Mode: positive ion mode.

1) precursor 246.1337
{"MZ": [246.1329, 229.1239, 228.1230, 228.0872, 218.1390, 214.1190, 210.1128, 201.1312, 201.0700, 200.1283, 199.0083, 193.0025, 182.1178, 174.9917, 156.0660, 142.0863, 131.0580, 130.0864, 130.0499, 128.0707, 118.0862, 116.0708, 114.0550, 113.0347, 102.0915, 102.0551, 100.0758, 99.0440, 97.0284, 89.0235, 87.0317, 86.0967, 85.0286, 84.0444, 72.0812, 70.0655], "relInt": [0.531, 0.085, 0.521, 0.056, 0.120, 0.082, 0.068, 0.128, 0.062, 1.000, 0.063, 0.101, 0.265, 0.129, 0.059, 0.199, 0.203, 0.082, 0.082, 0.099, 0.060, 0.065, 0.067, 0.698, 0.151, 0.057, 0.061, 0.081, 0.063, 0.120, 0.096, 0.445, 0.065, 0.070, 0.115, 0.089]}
C11H20NO5+; most likely C11H19NO5 as [M+H]+. No structure assigned. Retention time: 25 s.
Peak assignments: 70.0655 = C4H8N+ loss of C7H12O5; 72.0812 = C4H10N+ loss of C7H10O5; 84.0444 = C4H6NO+ loss of C7H14O4; 85.0286 = C4H5O2+ loss of C7H15NO3; 86.0967 = C5H12N+ loss of C6H8O5; 89.0235 = C3H5O3+ loss of C8H15NO2; 97.0284 = C5H5O2+ loss of C6H15NO3; 99.0440 = C5H7O2+ loss of C6H13NO3; 100.0758 = C5H10NO+ loss of C6H10O4; 102.0551 = C4H8NO2+ loss of C7H12O3; 102.0915 = C5H12NO+ loss of C6H8O4; 114.0550 = C5H8NO2+ loss of C6H12O3; 116.0708 = C5H10NO2+ loss of C6H10O3; 118.0862 = C5H12NO2+ loss of C6H8O3; 128.0707 = C6H10NO2+ loss of C5H10O3; 130.0499 = C5H8NO3+ loss of C6H12O2; 130.0864 = C6H12NO2+ loss of C5H8O3; 142.0863 = C7H12NO2+ loss of C4H8O3; 156.0660 = C7H10NO3+ loss of C4H10O2; 182.1178 = C10H16NO2+ loss of CH2O2 + H2O; 200.1283 = C10H18NO3+ loss of CH2O2; 210.1128 = C11H16NO3+ loss of 2 H2O; 218.1390 = C10H20NO4+ loss of CO; 228.1230 = C11H18NO4+ loss of H2O; 246.1329 = C11H20NO5+ (precursor)

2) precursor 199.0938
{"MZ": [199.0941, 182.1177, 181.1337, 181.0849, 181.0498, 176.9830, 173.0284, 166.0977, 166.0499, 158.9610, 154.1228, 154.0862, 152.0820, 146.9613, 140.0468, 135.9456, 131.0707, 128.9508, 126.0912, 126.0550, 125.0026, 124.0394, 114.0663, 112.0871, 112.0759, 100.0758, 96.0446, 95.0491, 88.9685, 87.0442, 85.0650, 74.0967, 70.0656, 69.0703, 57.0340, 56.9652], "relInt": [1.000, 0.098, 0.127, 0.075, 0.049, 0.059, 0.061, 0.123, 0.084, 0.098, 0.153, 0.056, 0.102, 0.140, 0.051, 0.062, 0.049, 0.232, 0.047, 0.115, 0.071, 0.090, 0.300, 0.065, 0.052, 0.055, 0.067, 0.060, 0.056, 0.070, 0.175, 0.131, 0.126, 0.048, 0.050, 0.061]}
By mass alone: 131.0707 C6H11O3+, 87.0442 C4H7O2+, 69.0703 C5H9+, 57.0340 C3H5O+. Retention time: 29 s.

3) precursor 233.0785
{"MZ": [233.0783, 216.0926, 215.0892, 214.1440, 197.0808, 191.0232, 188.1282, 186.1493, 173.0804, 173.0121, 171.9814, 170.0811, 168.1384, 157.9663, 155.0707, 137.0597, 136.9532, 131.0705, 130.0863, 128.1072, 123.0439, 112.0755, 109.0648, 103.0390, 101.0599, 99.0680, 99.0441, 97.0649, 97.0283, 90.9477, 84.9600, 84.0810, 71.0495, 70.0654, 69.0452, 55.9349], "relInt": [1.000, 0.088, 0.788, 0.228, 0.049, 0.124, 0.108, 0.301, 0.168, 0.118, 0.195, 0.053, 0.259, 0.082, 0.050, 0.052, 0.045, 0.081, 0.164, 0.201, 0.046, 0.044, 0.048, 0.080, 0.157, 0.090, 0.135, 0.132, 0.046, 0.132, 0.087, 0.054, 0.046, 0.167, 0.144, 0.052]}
By mass alone: 155.0707 C8H11O3+, 103.0390 C4H7O3+, 84.0810 C5H10N+, 71.0495 C4H7O+, 70.0654 C4H8N+, 69.0452 C3H5N2+. Retention time: 29 s.

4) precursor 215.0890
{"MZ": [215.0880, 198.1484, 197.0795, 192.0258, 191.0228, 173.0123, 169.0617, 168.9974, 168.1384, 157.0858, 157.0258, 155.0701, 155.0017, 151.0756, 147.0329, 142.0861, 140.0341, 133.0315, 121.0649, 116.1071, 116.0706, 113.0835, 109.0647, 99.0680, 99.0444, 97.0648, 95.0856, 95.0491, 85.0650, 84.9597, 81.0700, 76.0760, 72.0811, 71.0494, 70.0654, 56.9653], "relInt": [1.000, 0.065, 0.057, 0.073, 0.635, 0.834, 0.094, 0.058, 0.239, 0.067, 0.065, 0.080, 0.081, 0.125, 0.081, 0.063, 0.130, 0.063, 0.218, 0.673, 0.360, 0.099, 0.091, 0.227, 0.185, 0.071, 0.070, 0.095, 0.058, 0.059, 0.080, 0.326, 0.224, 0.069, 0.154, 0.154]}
By mass alone: 140.0341 C6H6NO3+, 85.0650 C5H9O+, 76.0760 C3H10NO+, 72.0811 C4H10N+, 71.0494 C4H7O+, 70.0654 C4H8N+. Retention time: 31 s.

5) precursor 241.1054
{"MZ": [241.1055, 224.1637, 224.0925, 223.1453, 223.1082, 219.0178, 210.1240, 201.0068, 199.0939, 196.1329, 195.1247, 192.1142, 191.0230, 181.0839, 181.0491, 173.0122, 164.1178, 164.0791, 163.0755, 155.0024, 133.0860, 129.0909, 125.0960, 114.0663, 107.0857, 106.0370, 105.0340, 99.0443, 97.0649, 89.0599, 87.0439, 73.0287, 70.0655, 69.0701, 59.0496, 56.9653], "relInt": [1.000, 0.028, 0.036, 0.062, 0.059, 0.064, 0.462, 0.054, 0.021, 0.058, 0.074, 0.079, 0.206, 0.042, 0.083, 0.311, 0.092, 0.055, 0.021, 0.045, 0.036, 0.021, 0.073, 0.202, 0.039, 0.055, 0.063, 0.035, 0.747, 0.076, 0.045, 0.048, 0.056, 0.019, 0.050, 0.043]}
Best ion formula, uncertain: C10H18NaO5+. This ion alone may not settle the call. Retention time: 31 s.

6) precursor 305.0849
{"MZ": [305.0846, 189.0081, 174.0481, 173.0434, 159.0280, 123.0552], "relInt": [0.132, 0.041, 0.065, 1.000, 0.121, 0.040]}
C11H14N4NaO5+; most likely C11H14N4O5 as [M+Na]+. No structure assigned. Retention time: 31 s.
Peak assignments: 159.0280 = C5H4N4NaO+ loss of C6H10O4; 173.0434 = C6H6N4NaO+ loss of C5H8O4; 305.0846 = C11H14N4NaO5+ (precursor)
Chance of each structure for C11H14N4O5 [M+Na]+: 1-Methylinosine, Cn1cnc2c(ncn2C2OC(CO)C(O)C2O)c1=O (0.08); 6-O-methylinosine, COc1ncnc2c1ncn2C1OC(CO)C(O)C1O (0.03); none of these (0.89)

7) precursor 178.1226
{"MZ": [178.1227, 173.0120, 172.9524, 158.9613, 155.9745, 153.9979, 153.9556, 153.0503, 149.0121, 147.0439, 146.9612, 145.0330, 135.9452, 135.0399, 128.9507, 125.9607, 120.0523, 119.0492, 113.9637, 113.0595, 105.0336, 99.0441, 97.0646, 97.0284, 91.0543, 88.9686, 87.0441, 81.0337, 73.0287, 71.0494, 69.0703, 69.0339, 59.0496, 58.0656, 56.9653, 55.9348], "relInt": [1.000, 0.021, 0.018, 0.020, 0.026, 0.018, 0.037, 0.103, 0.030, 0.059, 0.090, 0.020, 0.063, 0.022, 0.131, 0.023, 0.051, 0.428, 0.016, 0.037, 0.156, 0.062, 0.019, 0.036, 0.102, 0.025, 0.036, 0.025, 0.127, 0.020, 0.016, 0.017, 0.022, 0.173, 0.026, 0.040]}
C11H16NO+; most likely C11H16NO as [M]+. No structure assigned. Retention time: 30 s.
Peak assignments: 58.0656 = C3H8N+ loss of C8H8O; 59.0496 = C3H7O+ loss of C8H9N; 69.0339 = C4H5O+ loss of C7H11N; 71.0494 = C4H7O+ loss of C7H9N; 81.0337 = C5H5O+ loss of C6H11N; 91.0543 = C7H7+ loss of C4H9NO; 97.0646 = C6H9O+ loss of C5H7N; 105.0336 = C7H5O+ loss of C4H11N; 119.0492 = C8H7O+ loss of C3H9N; 178.1227 = C11H16NO+ (precursor)
Chance of each structure for C11H16NO [M]+: trimethyl(phenacyl)azanium, C[N+](C)(C)CC(=O)c1ccccc1 (0.50); none of these (0.50)

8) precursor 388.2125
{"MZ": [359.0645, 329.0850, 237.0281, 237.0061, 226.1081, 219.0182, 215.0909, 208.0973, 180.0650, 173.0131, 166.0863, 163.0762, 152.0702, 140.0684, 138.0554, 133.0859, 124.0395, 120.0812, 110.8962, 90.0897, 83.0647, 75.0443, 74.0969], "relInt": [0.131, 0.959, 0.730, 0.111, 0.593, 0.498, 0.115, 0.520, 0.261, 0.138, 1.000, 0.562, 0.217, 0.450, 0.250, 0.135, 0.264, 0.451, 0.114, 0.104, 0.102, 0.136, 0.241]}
Best ion formula, uncertain: C22H30NO5+. Retention time: 31 s.
Peak assignments: 74.0969 = C4H12N+; 75.0443 = C3H7O2+; 120.0812 = C8H10N+; 124.0395 = C6H6NO2+; 138.0554 = C7H8NO2+; 152.0702 = C8H10NO2+; 163.0762 = C10H11O2+; 166.0863 = C9H12NO2+; 180.0650 = C9H10NO3+; 208.0973 = C11H14NO3+ loss of C11H16O2; 215.0909 = C10H15O5+ loss of C12H15N; 226.1081 = C11H16NO4+ loss of C11H14O

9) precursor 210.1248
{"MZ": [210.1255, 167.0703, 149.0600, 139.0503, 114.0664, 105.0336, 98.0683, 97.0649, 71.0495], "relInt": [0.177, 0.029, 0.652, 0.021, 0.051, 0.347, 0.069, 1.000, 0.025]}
C10H16N3O2+; most likely C10H15N3O2 as [M+H]+. No structure assigned. Retention time: 26 s.
Peak assignments: 97.0649 = C6H9O+ loss of C4H7N3O; 105.0336 = C7H5O+ loss of C3H11N3O; 114.0664 = C4H8N3O+ loss of C6H8O; 149.0600 = C9H9O2+ loss of CH7N3; 210.1255 = C10H16N3O2+ (precursor)

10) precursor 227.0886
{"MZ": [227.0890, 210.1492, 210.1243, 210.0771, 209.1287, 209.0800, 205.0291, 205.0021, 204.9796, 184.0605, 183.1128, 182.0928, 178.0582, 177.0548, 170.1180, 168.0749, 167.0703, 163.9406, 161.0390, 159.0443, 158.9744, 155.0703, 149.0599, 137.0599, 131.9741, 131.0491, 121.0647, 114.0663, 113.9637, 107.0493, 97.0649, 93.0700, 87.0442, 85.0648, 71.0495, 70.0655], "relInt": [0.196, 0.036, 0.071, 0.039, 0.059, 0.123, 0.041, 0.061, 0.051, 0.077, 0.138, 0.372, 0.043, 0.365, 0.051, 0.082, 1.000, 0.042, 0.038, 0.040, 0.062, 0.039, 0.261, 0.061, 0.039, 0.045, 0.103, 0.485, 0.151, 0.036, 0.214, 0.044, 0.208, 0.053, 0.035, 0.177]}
By mass alone: 87.0442 C4H7O2+. Retention time: 29 s.

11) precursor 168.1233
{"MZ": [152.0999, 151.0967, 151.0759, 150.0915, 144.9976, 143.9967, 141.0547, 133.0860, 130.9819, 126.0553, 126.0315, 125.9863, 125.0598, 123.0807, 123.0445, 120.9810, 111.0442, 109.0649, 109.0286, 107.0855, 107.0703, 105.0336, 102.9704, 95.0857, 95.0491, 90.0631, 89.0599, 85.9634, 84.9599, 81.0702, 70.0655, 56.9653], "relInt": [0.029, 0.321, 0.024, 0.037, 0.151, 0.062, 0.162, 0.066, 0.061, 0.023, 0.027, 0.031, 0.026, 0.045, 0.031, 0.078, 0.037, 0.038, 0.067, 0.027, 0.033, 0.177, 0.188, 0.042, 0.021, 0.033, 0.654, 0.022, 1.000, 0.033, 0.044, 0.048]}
Ion formula C6H18NO4+; adduct and structure open. Some main peaks are unassigned, so the spectrum may be mixed. Retention time: 27 s.

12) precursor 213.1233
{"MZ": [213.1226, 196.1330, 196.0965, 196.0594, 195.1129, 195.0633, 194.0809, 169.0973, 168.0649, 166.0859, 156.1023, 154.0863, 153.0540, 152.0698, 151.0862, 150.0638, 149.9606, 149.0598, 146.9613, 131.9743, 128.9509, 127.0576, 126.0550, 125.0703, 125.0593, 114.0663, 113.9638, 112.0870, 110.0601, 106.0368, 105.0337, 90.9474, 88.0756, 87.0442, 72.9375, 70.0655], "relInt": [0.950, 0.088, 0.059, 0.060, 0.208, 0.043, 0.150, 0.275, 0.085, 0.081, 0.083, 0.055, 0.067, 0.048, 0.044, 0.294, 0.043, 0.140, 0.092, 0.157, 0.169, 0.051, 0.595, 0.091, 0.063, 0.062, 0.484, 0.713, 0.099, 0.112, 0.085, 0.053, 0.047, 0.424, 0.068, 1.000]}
[M+H]+ of C10H16N2O3; a weak lead is Pro-Pro, O=C(O)C1CCCN1C(=O)C1CCCN1 or something close to it. Retention time: 25 s.
Peak assignments: 70.0655 = C4H8N+ loss of C6H9NO3; 87.0442 = C4H7O2+ loss of C6H10N2O; 88.0756 = C4H10NO+ loss of C6H7NO2; 105.0337 = C7H5O+ loss of C3H12N2O2; 110.0601 = C6H8NO+ loss of C4H9NO2; 125.0593 = C7H9O2+ loss of C3H8N2O; 125.0703 = C6H9N2O+ loss of C4H8O2; 126.0550 = C6H8NO2+ loss of C4H9NO; 149.0598 = C9H9O2+ loss of CH8N2O; 151.0862 = C8H11N2O+ loss of C2H6O2; 153.0540 = C8H9O3+ loss of C2H8N2; 154.0863 = C8H12NO2+ loss of C2H5NO; 156.1023 = C8H14NO2+ loss of C2H3NO; 166.0859 = C9H12NO2+ loss of CH5NO; 168.0649 = C8H10NO3+ loss of C2H7N; 169.0973 = C8H13N2O2+ loss of C2H4O; 195.1129 = C10H15N2O2+ loss of H2O; 196.0965 = C10H14NO3+ loss of NH3; 213.1226 = C10H17N2O3+ (precursor)
Chance of each structure for C10H16N2O3 [M+H]+: Pro-Pro, O=C(O)C1CCCN1C(=O)C1CCCN1 (0.59); none of these (0.41)

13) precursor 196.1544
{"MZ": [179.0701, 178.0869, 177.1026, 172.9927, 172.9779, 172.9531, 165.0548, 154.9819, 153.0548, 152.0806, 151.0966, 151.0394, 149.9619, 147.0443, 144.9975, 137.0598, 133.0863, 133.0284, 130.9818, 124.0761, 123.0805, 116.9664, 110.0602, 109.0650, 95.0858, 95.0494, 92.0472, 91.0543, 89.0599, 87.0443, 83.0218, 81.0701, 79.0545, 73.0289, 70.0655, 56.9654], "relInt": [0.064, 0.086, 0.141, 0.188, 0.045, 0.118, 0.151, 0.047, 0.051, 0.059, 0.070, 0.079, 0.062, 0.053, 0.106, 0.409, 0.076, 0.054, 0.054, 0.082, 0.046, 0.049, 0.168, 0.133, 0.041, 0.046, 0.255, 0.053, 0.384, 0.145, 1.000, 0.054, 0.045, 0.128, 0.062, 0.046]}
Ion formula C8H22NO4+; adduct and structure open. This scan alone may not settle the call. Retention time: 26 s.

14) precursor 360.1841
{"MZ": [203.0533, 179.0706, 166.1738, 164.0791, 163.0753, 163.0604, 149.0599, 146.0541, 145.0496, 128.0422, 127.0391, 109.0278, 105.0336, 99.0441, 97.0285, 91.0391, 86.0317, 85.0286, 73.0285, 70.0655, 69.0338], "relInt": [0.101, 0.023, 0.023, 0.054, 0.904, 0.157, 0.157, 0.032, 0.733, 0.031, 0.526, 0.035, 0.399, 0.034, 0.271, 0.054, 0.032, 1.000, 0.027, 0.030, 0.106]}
Best ion formula, uncertain: C13H30NO10+. This scan alone may not settle the call. Retention time: 26 s.
Peak assignments: 69.0338 = C4H5O+; 85.0286 = C4H5O2+; 91.0391 = C3H7O3+; 97.0285 = C5H5O2+; 105.0336 = C7H5O+; 127.0391 = C6H7O3+; 145.0496 = C6H9O4+; 149.0599 = C9H9O2+; 163.0604 = C6H11O5+ loss of C7H19NO5; 163.0753 = C10H11O2+ loss of C3H19NO8

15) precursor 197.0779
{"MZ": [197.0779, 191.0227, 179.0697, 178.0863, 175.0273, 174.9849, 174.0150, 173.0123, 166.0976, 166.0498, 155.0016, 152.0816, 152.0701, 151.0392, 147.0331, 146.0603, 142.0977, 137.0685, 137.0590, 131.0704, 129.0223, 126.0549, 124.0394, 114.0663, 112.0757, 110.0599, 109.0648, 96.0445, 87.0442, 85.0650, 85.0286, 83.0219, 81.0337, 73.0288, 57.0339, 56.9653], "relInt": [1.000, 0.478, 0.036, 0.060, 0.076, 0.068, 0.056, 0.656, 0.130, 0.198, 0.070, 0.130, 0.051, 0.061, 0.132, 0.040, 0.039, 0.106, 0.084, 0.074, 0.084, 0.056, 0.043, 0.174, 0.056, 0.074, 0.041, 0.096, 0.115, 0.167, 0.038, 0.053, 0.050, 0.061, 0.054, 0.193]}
Best ion formula, uncertain: C8H14NaO4+. This scan alone may not settle the call. Retention time: 30 s.

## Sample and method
Organism or sample type: Homo sapiens
MS platform: Q Exactive
Extract: ethanol-water (9:1)
Material: oral cavity swab
Time: day 2
Method: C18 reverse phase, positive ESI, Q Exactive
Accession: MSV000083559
